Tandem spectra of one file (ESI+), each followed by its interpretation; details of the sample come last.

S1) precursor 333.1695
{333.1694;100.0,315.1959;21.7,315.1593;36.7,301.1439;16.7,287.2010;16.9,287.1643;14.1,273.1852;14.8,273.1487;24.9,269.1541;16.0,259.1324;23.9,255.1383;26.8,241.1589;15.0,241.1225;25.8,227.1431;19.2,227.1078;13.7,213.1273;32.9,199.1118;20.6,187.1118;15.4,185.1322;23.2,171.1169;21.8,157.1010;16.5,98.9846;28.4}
Composition C19H25O5+; not identified further. This scan alone may not settle the call. RT = 557 s.
Peak formulas, by exact mass: m/z 157.1010 C12H13+; m/z 171.1169 C13H15+; m/z 185.1322 C14H17+; m/z 187.1118 C13H15O+; m/z 199.1118 C14H15O+; m/z 213.1273 C15H17O+; m/z 227.1078 C15H15O2+; m/z 227.1431 C16H19O+; m/z 241.1225 C16H17O2+; m/z 241.1589 C17H21O+; m/z 255.1383 C17H19O2+; m/z 269.1541 C18H21O2+; m/z 273.1487 C17H21O3+; m/z 287.1643 C18H23O3+; m/z 301.1439 C18H21O4+; m/z 315.1593 C19H23O4+; m/z 333.1694 precursor

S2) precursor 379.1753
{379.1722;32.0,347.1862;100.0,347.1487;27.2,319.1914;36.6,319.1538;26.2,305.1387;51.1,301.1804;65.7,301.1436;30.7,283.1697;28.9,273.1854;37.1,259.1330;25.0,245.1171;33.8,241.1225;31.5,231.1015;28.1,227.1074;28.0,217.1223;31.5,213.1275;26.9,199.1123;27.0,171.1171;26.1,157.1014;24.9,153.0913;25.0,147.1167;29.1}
Ion C20H27O7+, likely [M+H]+ of C20H26O7; structure open. RT = 558 s.
Peak formulas, by exact mass: m/z 147.1167 C11H15+; m/z 153.0913 C9H13O2+; m/z 157.1014 C12H13+; m/z 171.1171 C13H15+; m/z 199.1123 C14H15O+; m/z 213.1275 C15H17O+; m/z 217.1223 C14H17O2+; m/z 227.1074 C15H15O2+; m/z 231.1015 C14H15O3+; m/z 241.1225 C16H17O2+; m/z 259.1330 C16H19O3+; m/z 273.1854 C18H25O2+; m/z 283.1697 C19H23O2+; m/z 301.1436 C18H21O4+; m/z 301.1804 C19H25O3+; m/z 305.1387 C17H21O5+; m/z 379.1722 precursor
Candidates for C20H26O7 [M+H]+, with the chance of each: 0.18 COC(=O)CC1OC(=O)C=C2C3(C)CCCC(C)(C(C)=O)C3C(O)C3OC213; 0.82 not listed

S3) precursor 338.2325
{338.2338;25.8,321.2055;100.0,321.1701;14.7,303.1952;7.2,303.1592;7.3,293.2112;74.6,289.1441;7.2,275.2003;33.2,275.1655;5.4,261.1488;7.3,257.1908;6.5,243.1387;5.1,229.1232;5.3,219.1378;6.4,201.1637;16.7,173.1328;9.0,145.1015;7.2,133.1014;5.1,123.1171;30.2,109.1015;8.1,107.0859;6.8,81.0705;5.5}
Ion C19H32NO4+, likely [M+NH4]+ of C19H28O4; structure open. RT = 559 s

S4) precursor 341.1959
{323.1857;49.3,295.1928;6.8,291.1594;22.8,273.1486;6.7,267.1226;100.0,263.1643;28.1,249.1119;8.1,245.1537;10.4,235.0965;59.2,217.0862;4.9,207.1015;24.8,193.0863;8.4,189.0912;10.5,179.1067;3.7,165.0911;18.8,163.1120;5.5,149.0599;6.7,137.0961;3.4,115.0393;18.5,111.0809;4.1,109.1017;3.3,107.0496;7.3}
Ion C18H29O6+, likely [M+H]+ of C18H28O6; structure open. RT = 560 s.
Peak formulas, by exact mass: m/z 107.0496 C7H7O+; m/z 111.0809 C7H11O+; m/z 115.0393 C5H7O3+; m/z 149.0599 C9H9O2+; m/z 163.1120 C11H15O+; m/z 165.0911 C10H13O2+; m/z 193.0863 C11H13O3+; m/z 207.1015 C12H15O3+; m/z 245.1537 C16H21O2+; m/z 263.1643 C16H23O3+; m/z 273.1486 C17H21O3+; m/z 291.1594 C17H23O4+; m/z 323.1857 C18H27O5+

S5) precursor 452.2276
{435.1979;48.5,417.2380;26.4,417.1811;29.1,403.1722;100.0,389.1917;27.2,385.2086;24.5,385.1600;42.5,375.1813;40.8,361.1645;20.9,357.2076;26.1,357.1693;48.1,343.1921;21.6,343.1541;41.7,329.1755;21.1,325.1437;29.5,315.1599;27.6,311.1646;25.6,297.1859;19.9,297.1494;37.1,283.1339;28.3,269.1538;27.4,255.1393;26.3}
Ion C23H34NO8+, likely [M+NH4]+ of C23H30O8; structure open. RT = 563 s.
Peak formulas, by exact mass: m/z 255.1393 C17H19O2+; m/z 269.1538 C18H21O2+; m/z 297.1859 C20H25O2+; m/z 311.1646 C20H23O3+; m/z 315.1599 C19H23O4+; m/z 325.1437 C20H21O4+; m/z 329.1755 C20H25O4+; m/z 343.1921 C21H27O4+; m/z 357.2076 C22H29O4+; m/z 375.1813 C21H27O6+

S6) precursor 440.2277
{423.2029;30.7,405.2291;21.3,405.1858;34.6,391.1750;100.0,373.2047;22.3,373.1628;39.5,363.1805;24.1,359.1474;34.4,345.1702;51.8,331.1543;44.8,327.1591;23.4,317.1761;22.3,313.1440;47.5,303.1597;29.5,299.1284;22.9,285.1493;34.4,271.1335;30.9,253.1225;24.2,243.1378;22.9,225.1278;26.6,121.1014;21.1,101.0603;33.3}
Ion C22H34NO8+, likely [M+NH4]+ of C22H30O8; structure open. RT = 564 s.
Peak formulas, by exact mass: m/z 101.0603 C5H9O2+; m/z 121.1014 C9H13+; m/z 225.1278 C16H17O+; m/z 303.1597 C18H23O4+; m/z 313.1440 C19H21O4+; m/z 317.1761 C19H25O4+; m/z 331.1543 C19H23O5+; m/z 345.1702 C20H25O5+; m/z 363.1805 C20H27O6+; m/z 423.2029 C22H31O8+

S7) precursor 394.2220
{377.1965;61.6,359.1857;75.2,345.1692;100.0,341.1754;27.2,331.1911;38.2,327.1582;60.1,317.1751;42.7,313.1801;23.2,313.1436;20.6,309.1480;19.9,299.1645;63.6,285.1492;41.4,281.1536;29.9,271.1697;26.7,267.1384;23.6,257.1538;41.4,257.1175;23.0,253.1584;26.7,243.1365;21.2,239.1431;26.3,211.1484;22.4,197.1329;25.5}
Ion C21H32NO6+, likely [M+NH4]+ of C21H28O6; structure open. RT = 565 s.
Peak formulas, by exact mass: m/z 197.1329 C15H17+; m/z 211.1484 C16H19+; m/z 257.1538 C17H21O2+; m/z 267.1384 C18H19O2+; m/z 271.1697 C18H23O2+; m/z 285.1492 C18H21O3+; m/z 299.1645 C19H23O3+; m/z 313.1436 C19H21O4+; m/z 313.1801 C20H25O3+; m/z 317.1751 C19H25O4+; m/z 331.1911 C20H27O4+; m/z 341.1754 C21H25O4+; m/z 359.1857 C21H27O5+; m/z 377.1965 C21H29O6+

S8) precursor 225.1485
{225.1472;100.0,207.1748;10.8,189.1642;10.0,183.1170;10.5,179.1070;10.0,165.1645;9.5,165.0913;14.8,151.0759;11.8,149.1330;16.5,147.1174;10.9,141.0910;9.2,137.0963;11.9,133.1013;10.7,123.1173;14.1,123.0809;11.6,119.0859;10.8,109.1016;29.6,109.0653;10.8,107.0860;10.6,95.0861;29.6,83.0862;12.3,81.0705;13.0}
Neutral losses: C2H6O to 179.1070. Tentative formulas, best first: C13H21O3+ (score 0.74, explains 87%). If C13H21O3+: peaks explained: 179.1070 C11H15O2+, 165.0913 C10H13O2+, 151.0759 C9H11O2+, 149.1330 C11H17+, 147.1174 C11H15+, 141.0910 C8H13O2+, 137.0963 C9H13O+, 133.1013 C10H13+, 123.1173 C9H15+, 123.0809 C8H11O+, 119.0859 C9H11+, 109.1016 C8H13+, 109.0653 C7H9O+, 107.0860 C8H11+, 95.0861 C7H11+, 83.0862 C6H11+, 81.0705 C6H9+. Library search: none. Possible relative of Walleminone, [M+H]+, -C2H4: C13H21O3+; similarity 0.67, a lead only. RT = 567 s

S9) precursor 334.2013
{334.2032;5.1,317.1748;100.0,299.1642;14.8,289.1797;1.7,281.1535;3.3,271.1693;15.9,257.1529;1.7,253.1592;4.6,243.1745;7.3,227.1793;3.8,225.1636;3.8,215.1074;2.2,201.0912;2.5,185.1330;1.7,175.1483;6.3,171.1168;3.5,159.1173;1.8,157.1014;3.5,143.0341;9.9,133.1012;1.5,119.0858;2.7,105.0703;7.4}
Ion C19H28NO4+, likely [M+NH4]+ of C19H24O4; structure open. RT = 569 s

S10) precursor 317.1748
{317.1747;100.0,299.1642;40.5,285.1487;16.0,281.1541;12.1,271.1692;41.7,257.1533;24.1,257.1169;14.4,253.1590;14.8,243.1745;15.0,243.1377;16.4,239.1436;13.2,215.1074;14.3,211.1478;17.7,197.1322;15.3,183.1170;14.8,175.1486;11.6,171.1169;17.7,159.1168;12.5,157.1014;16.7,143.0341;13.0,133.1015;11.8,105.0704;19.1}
Ion C19H25O4+, likely [M+H]+ of C19H24O4; structure open. RT = 569 s.
Peak formulas, by exact mass: m/z 105.0704 C8H9+; m/z 133.1015 C10H13+; m/z 143.0341 C6H7O4+; m/z 157.1014 C12H13+; m/z 159.1168 C12H15+; m/z 171.1169 C13H15+; m/z 175.1486 C13H19+; m/z 183.1170 C14H15+; m/z 197.1322 C15H17+; m/z 215.1074 C14H15O2+; m/z 239.1436 C17H19O+; m/z 243.1745 C17H23O+; m/z 253.1590 C18H21O+; m/z 281.1541 C19H21O2+; m/z 285.1487 C18H21O3+; m/z 317.1747 precursor

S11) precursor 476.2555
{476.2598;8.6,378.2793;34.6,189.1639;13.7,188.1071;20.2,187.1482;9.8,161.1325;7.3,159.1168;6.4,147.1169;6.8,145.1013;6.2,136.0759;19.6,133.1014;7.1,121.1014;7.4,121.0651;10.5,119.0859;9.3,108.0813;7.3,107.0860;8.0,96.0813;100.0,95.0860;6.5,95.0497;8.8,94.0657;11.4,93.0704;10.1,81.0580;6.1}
Neutral losses: H3PO4 to 378.2793. Fragments with one fitting formula: 147.1169 C11H15+, 145.1013 C11H13+, 136.0759 C8H10NO+, 133.1014 C10H13+, 121.1014 C9H13+, 121.0651 C8H9O+, 119.0859 C9H11+, 108.0813 C7H10N+, 107.0860 C8H11+, 96.0813 C6H10N+, 95.0860 C7H11+, 95.0497 C6H7O+, 94.0657 C6H8N+, 93.0704 C7H9+. Often a marker: 136.0759 (tyrosine immonium); isomers are possible. No formula scored well. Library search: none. RT = 570 s

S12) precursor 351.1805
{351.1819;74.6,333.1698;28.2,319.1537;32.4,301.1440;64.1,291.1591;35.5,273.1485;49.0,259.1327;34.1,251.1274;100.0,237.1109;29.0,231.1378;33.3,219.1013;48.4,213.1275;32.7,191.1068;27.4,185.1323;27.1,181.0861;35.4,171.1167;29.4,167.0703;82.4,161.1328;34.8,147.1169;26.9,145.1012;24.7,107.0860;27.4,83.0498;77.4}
Composition C19H27O6+; not identified further. RT = 572 s.
Peak formulas, by exact mass: m/z 83.0498 C5H7O+; m/z 107.0860 C8H11+; m/z 145.1012 C11H13+; m/z 147.1169 C11H15+; m/z 161.1328 C12H17+; m/z 167.0703 C9H11O3+; m/z 171.1167 C13H15+; m/z 181.0861 C10H13O3+; m/z 185.1323 C14H17+; m/z 191.1068 C12H15O2+; m/z 213.1275 C15H17O+; m/z 301.1440 C18H21O4+; m/z 333.1698 C19H25O5+; m/z 351.1819 precursor

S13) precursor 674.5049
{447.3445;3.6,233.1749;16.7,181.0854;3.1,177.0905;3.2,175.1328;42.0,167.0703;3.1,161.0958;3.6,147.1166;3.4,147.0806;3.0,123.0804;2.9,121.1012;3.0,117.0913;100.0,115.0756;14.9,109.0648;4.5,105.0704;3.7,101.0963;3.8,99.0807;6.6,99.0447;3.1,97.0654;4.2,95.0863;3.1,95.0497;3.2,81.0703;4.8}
Tentatively PPG (11), CC(O)COC(C)COC(C)COC(C)COC(C)COC(C)COC(C)COC(C)COC(C)COC(C)COC(C)CO (C33H68O12, [M+NH4]+). Likely class: Organooxygen compounds. RT = 574 s.
Peak formulas, by exact mass: m/z 81.0703 C6H9+; m/z 97.0654 C6H9O+; m/z 99.0807 C6H11O+; m/z 109.0648 C7H9O+; m/z 115.0756 C6H11O2+; m/z 117.0913 C6H13O2+; m/z 175.1328 C9H19O3+; m/z 233.1749 C12H25O4+
Candidates for C33H68O12 [M+NH4]+, with the chance of each: 0.69 PPG (11), CC(O)COC(C)COC(C)COC(C)COC(C)COC(C)COC(C)COC(C)COC(C)COC(C)COC(C)CO; 0.31 not listed

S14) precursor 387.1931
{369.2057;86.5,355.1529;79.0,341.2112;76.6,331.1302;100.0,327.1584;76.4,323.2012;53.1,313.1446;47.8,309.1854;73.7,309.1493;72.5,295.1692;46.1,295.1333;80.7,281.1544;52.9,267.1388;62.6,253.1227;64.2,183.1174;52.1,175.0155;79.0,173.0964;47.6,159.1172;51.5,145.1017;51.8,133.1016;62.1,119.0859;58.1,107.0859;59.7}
Best ion formula, uncertain: C21H32KO4+. This scan alone may not settle the call. RT = 575 s

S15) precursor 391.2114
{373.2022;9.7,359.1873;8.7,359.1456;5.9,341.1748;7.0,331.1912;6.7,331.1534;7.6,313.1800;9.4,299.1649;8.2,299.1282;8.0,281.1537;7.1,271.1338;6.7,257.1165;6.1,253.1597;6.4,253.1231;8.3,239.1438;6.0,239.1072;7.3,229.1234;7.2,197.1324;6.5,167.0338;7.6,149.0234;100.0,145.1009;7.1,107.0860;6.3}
Ion C22H31O6+, likely [M+H]+ of C22H30O6; structure open. RT = 576 s.
Peak formulas, by exact mass: m/z 107.0860 C8H11+; m/z 145.1009 C11H13+; m/z 149.0234 C8H5O3+; m/z 167.0338 C8H7O4+; m/z 197.1324 C15H17+; m/z 229.1234 C15H17O2+; m/z 239.1438 C17H19O+; m/z 253.1597 C18H21O+; m/z 271.1338 C17H19O3+; m/z 299.1649 C19H23O3+; m/z 313.1800 C20H25O3+; m/z 331.1912 C20H27O4+; m/z 359.1873 C21H27O5+; m/z 373.2022 C22H29O5+

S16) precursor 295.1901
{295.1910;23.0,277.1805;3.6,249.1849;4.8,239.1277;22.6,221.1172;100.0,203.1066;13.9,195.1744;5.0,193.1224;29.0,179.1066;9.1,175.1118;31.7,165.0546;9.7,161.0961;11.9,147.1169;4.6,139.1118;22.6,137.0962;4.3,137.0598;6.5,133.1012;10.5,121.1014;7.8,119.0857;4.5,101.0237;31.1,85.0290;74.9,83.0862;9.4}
Ion C17H27O4+, likely [M+H]+ of C17H26O4; structure open. RT = 576 s.
Peak formulas, by exact mass: m/z 83.0862 C6H11+; m/z 85.0290 C4H5O2+; m/z 101.0237 C4H5O3+; m/z 119.0857 C9H11+; m/z 121.1014 C9H13+; m/z 133.1012 C10H13+; m/z 137.0598 C8H9O2+; m/z 137.0962 C9H13O+; m/z 139.1118 C9H15O+; m/z 147.1169 C11H15+; m/z 161.0961 C11H13O+; m/z 165.0546 C9H9O3+; m/z 175.1118 C12H15O+; m/z 179.1066 C11H15O2+; m/z 193.1224 C12H17O2+; m/z 195.1744 C13H23O+; m/z 221.1172 C13H17O3+; m/z 249.1849 C16H25O2+; m/z 295.1910 precursor

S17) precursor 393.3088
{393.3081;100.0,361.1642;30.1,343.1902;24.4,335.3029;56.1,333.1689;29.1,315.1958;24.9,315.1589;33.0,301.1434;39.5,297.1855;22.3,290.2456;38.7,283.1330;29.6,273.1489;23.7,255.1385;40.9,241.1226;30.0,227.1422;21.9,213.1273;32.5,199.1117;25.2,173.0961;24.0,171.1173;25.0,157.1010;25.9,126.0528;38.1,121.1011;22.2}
Best ion formula, uncertain: C21H42N2NaO3+. This scan alone may not settle the call. RT = 578 s

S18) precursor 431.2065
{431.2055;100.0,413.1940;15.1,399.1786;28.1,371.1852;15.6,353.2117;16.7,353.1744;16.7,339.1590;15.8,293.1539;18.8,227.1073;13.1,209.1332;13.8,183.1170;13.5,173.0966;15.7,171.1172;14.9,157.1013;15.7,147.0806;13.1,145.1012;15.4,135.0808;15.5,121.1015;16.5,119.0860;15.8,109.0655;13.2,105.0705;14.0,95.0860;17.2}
Composition C24H31O7+; not identified further. RT = 579 s.
Peak formulas, by exact mass: m/z 95.0860 C7H11+; m/z 105.0705 C8H9+; m/z 109.0655 C7H9O+; m/z 119.0860 C9H11+; m/z 121.1015 C9H13+; m/z 135.0808 C9H11O+; m/z 145.1012 C11H13+; m/z 147.0806 C10H11O+; m/z 157.1013 C12H13+; m/z 171.1172 C13H15+; m/z 173.0966 C12H13O+; m/z 183.1170 C14H15+; m/z 209.1332 C16H17+; m/z 227.1073 C15H15O2+; m/z 293.1539 C20H21O2+; m/z 353.2117 C23H29O3+; m/z 431.2055 precursor

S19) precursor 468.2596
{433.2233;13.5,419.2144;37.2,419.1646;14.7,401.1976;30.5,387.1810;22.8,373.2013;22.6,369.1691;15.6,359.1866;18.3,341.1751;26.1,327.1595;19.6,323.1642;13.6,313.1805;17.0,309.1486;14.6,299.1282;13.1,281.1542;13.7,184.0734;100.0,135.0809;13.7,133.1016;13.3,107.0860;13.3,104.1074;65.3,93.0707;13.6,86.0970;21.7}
Neutral losses: H2O + NH3 to 433.2233. Fragments with one fitting formula: 135.0809 C9H11O+, 133.1016 C10H13+, 107.0860 C8H11+, 104.1074 C5H14NO+, 93.0707 C7H9+, 86.0970 C5H12N+. Often a marker: 104.1074 (choline); isomers are possible. No formula scored well. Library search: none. RT = 580 s

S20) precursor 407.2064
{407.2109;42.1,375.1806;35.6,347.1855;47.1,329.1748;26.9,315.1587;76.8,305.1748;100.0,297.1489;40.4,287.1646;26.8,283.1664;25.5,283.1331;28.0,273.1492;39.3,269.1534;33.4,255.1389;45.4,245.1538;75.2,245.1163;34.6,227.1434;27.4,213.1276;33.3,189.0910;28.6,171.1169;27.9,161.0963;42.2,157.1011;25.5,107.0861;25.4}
Ion C22H31O7+, likely [M+H]+ of C22H30O7; structure open. RT = 580 s.
Peak formulas, by exact mass: m/z 107.0861 C8H11+; m/z 157.1011 C12H13+; m/z 161.0963 C11H13O+; m/z 171.1169 C13H15+; m/z 189.0910 C12H13O2+; m/z 213.1276 C15H17O+; m/z 227.1434 C16H19O+; m/z 245.1538 C16H21O2+; m/z 255.1389 C17H19O2+; m/z 273.1492 C17H21O3+; m/z 287.1646 C18H23O3+; m/z 297.1489 C19H21O3+; m/z 347.1855 C20H27O5+; m/z 375.1806 C21H27O6+; m/z 407.2109 precursor

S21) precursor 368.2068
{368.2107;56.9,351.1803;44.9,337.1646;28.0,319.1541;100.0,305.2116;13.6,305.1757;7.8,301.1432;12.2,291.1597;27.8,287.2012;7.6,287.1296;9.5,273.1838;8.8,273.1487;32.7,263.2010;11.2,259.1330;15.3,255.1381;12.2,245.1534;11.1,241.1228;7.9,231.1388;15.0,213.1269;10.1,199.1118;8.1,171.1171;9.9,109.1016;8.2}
Fragments with one fitting formula: 171.1171 C13H15+, 109.1016 C8H13+. No formula scored well. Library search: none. RT = 583 s

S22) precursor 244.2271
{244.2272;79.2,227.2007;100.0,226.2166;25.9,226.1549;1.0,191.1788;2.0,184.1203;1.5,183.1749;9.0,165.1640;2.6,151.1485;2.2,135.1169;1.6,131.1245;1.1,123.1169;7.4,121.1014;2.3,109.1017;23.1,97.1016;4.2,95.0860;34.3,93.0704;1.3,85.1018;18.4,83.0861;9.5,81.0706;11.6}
[M+H]+ of C14H29NO2; a weak lead is N-lauroylethanolamine, CCCCCCCCCCCC(=O)NCCO or something close to it. Likely class: Organonitrogen compounds. RT = 590 s.
Peak formulas, by exact mass: m/z 81.0706 C6H9+; m/z 83.0861 C6H11+; m/z 85.1018 C6H13+; m/z 95.0860 C7H11+; m/z 97.1016 C7H13+; m/z 109.1017 C8H13+; m/z 123.1169 C9H15+; m/z 183.1749 C12H23O+; m/z 226.2166 C14H28NO+; m/z 227.2007 C14H27O2+; m/z 244.2272 precursor
Candidates for C14H29NO2 [M+H]+, with the chance of each: 0.52 N-lauroylethanolamine, CCCCCCCCCCCC(=O)NCCO; 0.11 N-(3-hydroxypropyl)undecanamide, CCCCCCCCCCC(=O)NCCCO; 0.05 2-aminoethyl dodecanoate, CCCCCCCCCCCC(=O)OCCN; 0.32 not listed

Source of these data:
Source given for the study: environmental samples
MS platform: Q Exactive
Preparation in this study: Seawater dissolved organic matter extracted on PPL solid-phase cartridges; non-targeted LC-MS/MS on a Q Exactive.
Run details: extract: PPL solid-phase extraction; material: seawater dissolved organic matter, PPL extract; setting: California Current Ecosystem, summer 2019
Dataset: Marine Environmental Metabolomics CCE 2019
